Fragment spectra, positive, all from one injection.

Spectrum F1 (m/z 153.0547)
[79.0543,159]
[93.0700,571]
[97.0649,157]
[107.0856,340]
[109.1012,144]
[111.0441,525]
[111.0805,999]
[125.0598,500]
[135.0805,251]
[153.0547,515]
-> Ion formula C8H9O3+; adduct and structure open. Confidence 1.00. Elutes at 10.9 min.
Annotated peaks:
  153.0547 C8H9O3+ precursor
  125.0598 C7H9O2+ loss of CO
  111.0441 C6H7O2+ loss of C2H2O
  97.0649 C6H9O+ loss of C2O2
  79.0543 C6H7+ loss of C2H2O3

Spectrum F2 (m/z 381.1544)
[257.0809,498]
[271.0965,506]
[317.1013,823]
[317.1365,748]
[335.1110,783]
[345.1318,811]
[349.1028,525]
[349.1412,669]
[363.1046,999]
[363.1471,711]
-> Ion C19H25O8+, likely [M+H]+ of C19H24O8; structure open. A better scan would help confirm this. Confidence 0.89. Elutes at 10.8 min.
Annotated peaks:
  271.0965 C16H15O4+ loss of C3H10O4

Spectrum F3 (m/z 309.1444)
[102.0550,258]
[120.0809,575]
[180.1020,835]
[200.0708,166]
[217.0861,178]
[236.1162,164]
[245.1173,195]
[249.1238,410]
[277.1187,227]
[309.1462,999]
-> [M+H]+ of C15H20N2O5; a weak lead is COC(=O)CC(N)C(=O)NC(Cc1ccccc1)C(=O)OC or something close to it. Class: Carboxylic acids and derivatives. Confidence 0.52. Elutes at 10.9 min.
Annotated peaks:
  309.1462 C15H21N2O5+ precursor
  277.1187 C14H17N2O4+ loss of CH4O
  249.1238 C13H17N2O3+ loss of C2H4O2
  236.1162 C12H16N2O3+•
  217.0861 C13H13O3+ loss of C2H8N2O2
  200.0708 C12H10NO2+ loss of C3H11NO3
  180.1020 C10H14NO2+ loss of C5H7NO3
  120.0809 C8H10N+ loss of C7H11NO5
  102.0550 C4H8NO2+
Ranked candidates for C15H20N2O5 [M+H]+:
  COC(=O)CC(N)C(=O)NC(Cc1ccccc1)C(=O)OC, p=0.52
  none of these, p=0.48

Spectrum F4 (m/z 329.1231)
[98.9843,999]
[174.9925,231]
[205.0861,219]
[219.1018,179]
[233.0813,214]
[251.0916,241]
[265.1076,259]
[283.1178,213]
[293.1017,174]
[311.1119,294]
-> Ion C15H21O8+, likely [M+H]+ of C15H20O8; structure open. Confidence 0.93. Elutes at 10.7 min.
Annotated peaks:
  311.1119 C15H19O7+ loss of H2O
  293.1017 C15H17O6+ loss of 2 H2O
  283.1178 C14H19O6+ loss of CH2O2
  265.1076 C14H17O5+ loss of CH2O2 + H2O
  251.0916 C13H15O5+ loss of C2H6O3
  233.0813 C13H13O4+ loss of C2H8O4
  219.1018 C13H15O3+ loss of C2H6O5
  205.0861 C12H13O3+ loss of C3H8O5

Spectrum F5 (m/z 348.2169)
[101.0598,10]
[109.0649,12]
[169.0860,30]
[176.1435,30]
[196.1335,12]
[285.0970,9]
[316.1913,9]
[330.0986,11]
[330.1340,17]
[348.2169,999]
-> Ion formula probably C20H30NO4+. Elutes at 10.8 min.

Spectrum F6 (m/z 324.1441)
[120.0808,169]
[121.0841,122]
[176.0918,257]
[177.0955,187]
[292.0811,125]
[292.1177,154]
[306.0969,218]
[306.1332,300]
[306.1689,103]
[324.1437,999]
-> Ion C16H22NO6+, likely [M+H]+ of C16H21NO6; structure open. Confidence 0.76. Elutes at 10.7 min.
Annotated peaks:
  324.1437 C16H22NO6+ precursor
  306.1332 C16H20NO5+ loss of H2O
  292.1177 C15H18NO5+ loss of CH4O
  176.0918 C7H14NO4+ loss of C9H8O2
  120.0808 C8H10N+

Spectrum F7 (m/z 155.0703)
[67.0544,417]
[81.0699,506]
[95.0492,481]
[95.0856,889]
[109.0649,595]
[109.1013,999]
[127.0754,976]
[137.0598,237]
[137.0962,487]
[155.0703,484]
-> Ion formula C8H11O3+; adduct and structure open. Confidence 1.00. Elutes at 10.7 min.
Annotated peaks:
  155.0703 C8H11O3+ precursor
  137.0598 C8H9O2+ loss of H2O
  127.0754 C7H11O2+ loss of CO
  109.0649 C7H9O+ loss of CH2O2
  95.0492 C6H7O+ loss of C2H4O2
  81.0699 C6H9+ loss of C2H2O3
  67.0544 C5H7+ loss of C3H4O3

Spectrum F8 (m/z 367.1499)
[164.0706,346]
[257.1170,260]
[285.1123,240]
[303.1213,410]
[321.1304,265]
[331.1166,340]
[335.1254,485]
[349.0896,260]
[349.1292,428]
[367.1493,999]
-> Ion formula probably C17H23N2O7+. Another ion of the same compound would help confirm this. Confidence 0.51. Elutes at 10.7 min.
Annotated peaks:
  367.1493 C17H23N2O7+ precursor
  257.1170 C16H17O3+ loss of CH6N2O4
  164.0706 C9H10NO2+

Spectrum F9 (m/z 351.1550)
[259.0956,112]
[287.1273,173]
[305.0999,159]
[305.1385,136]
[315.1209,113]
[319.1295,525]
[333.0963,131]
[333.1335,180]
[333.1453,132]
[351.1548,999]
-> Ion formula probably C17H23N2O6+. The call may need more than this one scan. Confidence 0.74. Elutes at 10.8 min.
Annotated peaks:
  351.1548 C17H23N2O6+ precursor
  333.1453 C17H21N2O5+ loss of H2O
  319.1295 C16H19N2O5+ loss of CH4O

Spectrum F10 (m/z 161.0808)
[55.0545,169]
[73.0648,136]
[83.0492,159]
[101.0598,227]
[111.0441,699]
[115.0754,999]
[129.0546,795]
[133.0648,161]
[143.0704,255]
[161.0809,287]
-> [M+H]+ of C7H12O4; a weak lead is Methyl hexanedioate, COC(=O)CCCCC(=O)O or something close to it. Confidence 0.53. Elutes at 10.6 min.
Annotated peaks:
  161.0809 C7H13O4+ precursor
  143.0704 C7H11O3+ loss of H2O
  129.0546 C6H9O3+ loss of CH4O
  115.0754 C6H11O2+ loss of CH2O2
  111.0441 C6H7O2+ loss of CH6O2
  101.0598 C5H9O2+ loss of C2H4O2
  83.0492 C5H7O+ loss of C2H6O3
  73.0648 C4H9O+ loss of C3H4O3
  55.0545 C4H7+ loss of C3H6O4
Ranked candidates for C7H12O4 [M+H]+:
  Methyl hexanedioate, COC(=O)CCCCC(=O)O, p=0.27
  pimelic acid, O=C(O)CCCCCC(=O)O, p=0.07
  none of these, p=0.66

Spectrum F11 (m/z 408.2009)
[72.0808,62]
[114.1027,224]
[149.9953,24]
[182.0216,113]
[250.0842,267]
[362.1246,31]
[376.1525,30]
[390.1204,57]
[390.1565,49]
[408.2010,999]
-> By mass alone: 114.1027 C5H12N3+, 72.0808 C4H10N+. Elutes at 10.6 min.

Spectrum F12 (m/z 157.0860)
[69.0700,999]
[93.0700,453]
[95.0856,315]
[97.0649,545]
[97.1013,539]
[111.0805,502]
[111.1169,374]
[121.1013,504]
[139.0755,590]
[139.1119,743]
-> Ion C8H13O3+, likely [M+H]+ of C8H12O3; structure open. Confidence 0.76. Elutes at 10.8 min.
Annotated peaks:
  139.0755 C8H11O2+ loss of H2O
  111.0805 C7H11O+ loss of CH2O2
  97.0649 C6H9O+ loss of C2H4O2
  95.0856 C7H11+ loss of CH2O3
  93.0700 C7H9+ loss of CH2O2 + H2O
  69.0700 C5H9+ loss of C3H4O3

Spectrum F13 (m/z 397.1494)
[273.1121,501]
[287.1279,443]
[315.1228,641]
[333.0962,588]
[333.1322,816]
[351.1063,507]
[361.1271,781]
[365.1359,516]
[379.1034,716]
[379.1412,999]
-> Ion C19H25O9+, likely [M+H]+ of C19H24O9; structure open. Confidence 0.97. Elutes at 10.8 min.
Annotated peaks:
  315.1228 C18H19O5+ loss of CH6O4
  287.1279 C17H19O4+ loss of C2H6O5
  273.1121 C16H17O4+ loss of C3H8O5

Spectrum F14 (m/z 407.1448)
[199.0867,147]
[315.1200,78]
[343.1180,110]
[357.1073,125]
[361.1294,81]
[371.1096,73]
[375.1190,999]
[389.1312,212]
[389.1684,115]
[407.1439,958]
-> Ion formula probably C19H23N2O8+. Another ion of the same compound would help confirm this. Confidence 0.63. Elutes at 10.8 min.
Annotated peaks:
  407.1439 C19H23N2O8+ precursor
  375.1190 C18H19N2O7+ loss of CH4O
  199.0867 C12H11N2O+

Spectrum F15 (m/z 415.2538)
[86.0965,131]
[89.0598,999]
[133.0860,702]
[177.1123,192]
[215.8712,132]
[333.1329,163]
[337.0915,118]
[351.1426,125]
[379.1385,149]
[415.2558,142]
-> By mass alone: 133.0860 C6H13O3+, 89.0598 C4H9O2+, 86.0965 C5H12N+. Possible markers: 133.0860 (polyethylene glycol unit), 89.0598 (polyethylene glycol unit). Elutes at 10.9 min.

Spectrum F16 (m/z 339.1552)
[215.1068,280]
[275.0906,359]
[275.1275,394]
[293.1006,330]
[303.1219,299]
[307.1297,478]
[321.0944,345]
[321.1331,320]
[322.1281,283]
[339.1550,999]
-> Ion formula probably C16H23N2O6+. A better scan would help confirm this. Confidence 0.80. Elutes at 10.9 min.
Annotated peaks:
  339.1550 C16H23N2O6+ precursor
  322.1281 C16H20NO6+ loss of NH3
  307.1297 C15H19N2O5+ loss of CH4O
  215.1068 C14H15O2+ loss of C2H8N2O4

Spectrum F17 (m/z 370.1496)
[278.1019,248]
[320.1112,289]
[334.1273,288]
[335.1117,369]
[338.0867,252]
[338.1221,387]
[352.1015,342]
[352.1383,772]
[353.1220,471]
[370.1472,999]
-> Neutral losses: H2O to 352.1383, H2O + NH3 to 335.1117. Elutes at 10.6 min.

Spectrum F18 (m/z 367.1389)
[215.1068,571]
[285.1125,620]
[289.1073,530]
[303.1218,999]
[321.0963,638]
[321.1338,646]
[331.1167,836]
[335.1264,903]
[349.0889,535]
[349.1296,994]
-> Ion C18H23O8+, likely [M+H]+ of C18H22O8; structure open. Confidence 0.91. Elutes at 10.9 min.
Annotated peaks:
  321.1338 C17H21O6+ loss of CH2O2
  321.0963 C16H17O7+ loss of C2H6O
  289.1073 C16H17O5+ loss of C2H6O3
  285.1125 C17H17O4+ loss of CH6O4
  215.1068 C14H15O2+ loss of C4H8O6

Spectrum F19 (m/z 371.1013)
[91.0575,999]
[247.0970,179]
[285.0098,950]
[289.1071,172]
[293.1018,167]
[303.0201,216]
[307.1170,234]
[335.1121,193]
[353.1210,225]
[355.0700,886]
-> [M+Na]+ of C15H19F3N2O2S; a weak lead is COC(=O)CCN1CCN(c2cccc(SC(F)(F)F)c2)CC1 or something close to it. Confidence 0.54. Elutes at 10.9 min.
Annotated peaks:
  355.0700 C14H15F3N2NaO2S+ loss of CH4
  293.1018 C14H18F2NNaS+•
  289.1071 C14H19F2O2S+ loss of CFN2Na
  91.0575 C4H11S+

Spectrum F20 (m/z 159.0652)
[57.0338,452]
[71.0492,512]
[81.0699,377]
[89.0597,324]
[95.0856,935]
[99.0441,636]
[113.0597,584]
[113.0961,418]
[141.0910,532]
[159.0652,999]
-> Ion formula C7H11O4+; adduct and structure open. Confidence 1.00. Elutes at 10.7 min.
Annotated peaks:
  159.0652 C7H11O4+ precursor
  113.0597 C6H9O2+ loss of CH2O2
  99.0441 C5H7O2+ loss of C2H4O2
  89.0597 C4H9O2+ loss of C3H2O2
  81.0699 C6H9+ loss of CH2O4
  71.0492 C4H7O+ loss of C3H4O3
  57.0338 C3H5O+ loss of C4H6O3

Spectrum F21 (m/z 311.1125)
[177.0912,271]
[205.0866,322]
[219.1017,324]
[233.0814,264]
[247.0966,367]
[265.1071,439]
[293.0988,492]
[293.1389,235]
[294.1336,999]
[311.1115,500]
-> Ion C15H19O7+, likely [M+H]+ of C15H18O7; structure open. Confidence 0.77. Elutes at 10.6 min.
Annotated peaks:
  311.1115 C15H19O7+ precursor
  265.1071 C14H17O5+ loss of CH2O2
  247.0966 C14H15O4+ loss of CH2O2 + H2O
  233.0814 C13H13O4+ loss of C2H6O3
  219.1017 C13H15O3+ loss of C2H4O4
  205.0866 C12H13O3+ loss of C3H6O4
  177.0912 C11H13O2+ loss of C4H6O5

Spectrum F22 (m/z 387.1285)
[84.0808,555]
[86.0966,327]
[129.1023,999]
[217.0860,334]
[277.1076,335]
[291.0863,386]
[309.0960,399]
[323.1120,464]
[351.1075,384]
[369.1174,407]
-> Neutral losses: H2O to 369.1174, 2 H2O to 351.1075, CH2O2 + H2O to 323.1120. By mass alone: 129.1023 C6H13N2O+, 86.0966 C5H12N+, 84.0808 C5H10N+. Possible markers: 86.0966 (leucine or isoleucine immonium), 84.0808 (lysine or pipecolate immonium). Elutes at 10.9 min.

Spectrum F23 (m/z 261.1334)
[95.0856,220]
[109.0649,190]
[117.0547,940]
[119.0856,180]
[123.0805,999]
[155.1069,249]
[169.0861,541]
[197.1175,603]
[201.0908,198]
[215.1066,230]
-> Neutral losses: CH2O2 + H2O to 197.1175. By mass alone: 169.0861 C9H13O3+, 155.1069 C9H15O2+, 123.0805 C8H11O+, 117.0547 C5H9O3+, 109.0649 C7H9O+, 95.0856 C7H11+. Elutes at 10.8 min.

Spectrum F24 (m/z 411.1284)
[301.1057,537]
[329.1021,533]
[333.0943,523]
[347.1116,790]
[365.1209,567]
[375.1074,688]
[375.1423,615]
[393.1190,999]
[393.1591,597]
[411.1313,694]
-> Ion C19H23O10+, likely [M+H]+ of C19H22O10; structure open. Confidence 0.89. Elutes at 10.9 min.
Annotated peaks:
  411.1313 C19H23O10+ precursor
  393.1190 C19H21O9+ loss of H2O
  375.1074 C19H19O8+ loss of 2 H2O
  329.1021 C18H17O6+ loss of CH6O4

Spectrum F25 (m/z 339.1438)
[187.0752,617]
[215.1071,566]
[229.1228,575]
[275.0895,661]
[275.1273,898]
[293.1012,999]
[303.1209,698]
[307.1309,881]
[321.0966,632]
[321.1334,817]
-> Ion C17H23O7+, likely [M+H]+ of C17H22O7; structure open. Confidence 0.95. Elutes at 10.9 min.
Annotated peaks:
  321.1334 C17H21O6+ loss of H2O
  275.1273 C16H19O4+ loss of CH2O2 + H2O
  229.1228 C15H17O2+ loss of C2H6O5
  215.1071 C14H15O2+ loss of C3H8O5
  187.0752 C12H11O2+ loss of C5H12O5

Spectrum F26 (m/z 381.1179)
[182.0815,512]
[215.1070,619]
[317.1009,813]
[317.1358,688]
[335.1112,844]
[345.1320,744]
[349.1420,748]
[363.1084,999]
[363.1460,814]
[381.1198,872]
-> Ion C18H21O9+, likely [M+H]+ of C18H20O9; structure open. Confidence 0.86. Elutes at 10.9 min.
Annotated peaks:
  381.1198 C18H21O9+ precursor
  363.1084 C18H19O8+ loss of H2O
  215.1070 C14H15O2+ loss of C4H6O7

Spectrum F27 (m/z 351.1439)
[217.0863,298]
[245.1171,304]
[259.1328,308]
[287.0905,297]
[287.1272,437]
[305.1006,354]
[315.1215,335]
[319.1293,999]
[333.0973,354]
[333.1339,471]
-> Ion C18H23O7+, likely [M+H]+ of C18H22O7; structure open. Confidence 0.94. Elutes at 10.9 min.
Annotated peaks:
  333.1339 C18H21O6+ loss of H2O
  287.1272 C17H19O4+ loss of CH2O2 + H2O
  259.1328 C16H19O3+ loss of C2H4O4
  245.1171 C15H17O3+ loss of C3H6O4
  217.0863 C13H13O3+ loss of C5H10O4

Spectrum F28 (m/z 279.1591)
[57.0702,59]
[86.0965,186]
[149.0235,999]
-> By mass alone: 86.0965 C5H12N+, 57.0702 C4H9+. Possible markers: 86.0965 (leucine or isoleucine immonium). Elutes at 10.8 min.

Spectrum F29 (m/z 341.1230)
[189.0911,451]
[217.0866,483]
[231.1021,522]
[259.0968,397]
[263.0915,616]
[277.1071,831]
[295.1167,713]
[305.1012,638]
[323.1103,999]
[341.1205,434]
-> Ion C16H21O8+, likely [M+H]+ of C16H20O8; structure open. Confidence 0.93. Elutes at 10.7 min.
Annotated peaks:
  341.1205 C16H21O8+ precursor
  277.1071 C15H17O5+ loss of CH2O2 + H2O
  263.0915 C14H15O5+ loss of C2H6O3
  259.0968 C15H15O4+ loss of CH6O4
  231.1021 C14H15O3+ loss of C2H6O5
  217.0866 C13H13O3+ loss of C3H8O5
  189.0911 C12H13O2+ loss of C4H8O6

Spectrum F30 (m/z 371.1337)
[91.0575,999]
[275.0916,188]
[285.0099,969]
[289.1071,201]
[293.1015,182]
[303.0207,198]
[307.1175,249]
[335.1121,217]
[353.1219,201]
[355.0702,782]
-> Ion C17H23O9+, likely [M+H]+ of C17H22O9; structure open. Much of the strong signal is not assigned to this ion. Elutes at 10.8 min.

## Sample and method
Source given for the study: environmental samples
Preparation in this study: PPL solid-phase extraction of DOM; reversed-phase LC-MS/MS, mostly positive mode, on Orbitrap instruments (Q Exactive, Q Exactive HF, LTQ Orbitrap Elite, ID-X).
Material: algae extract 15% in marine DOM
Method: laboratory 24
Extract: PPL solid-phase extraction
Project: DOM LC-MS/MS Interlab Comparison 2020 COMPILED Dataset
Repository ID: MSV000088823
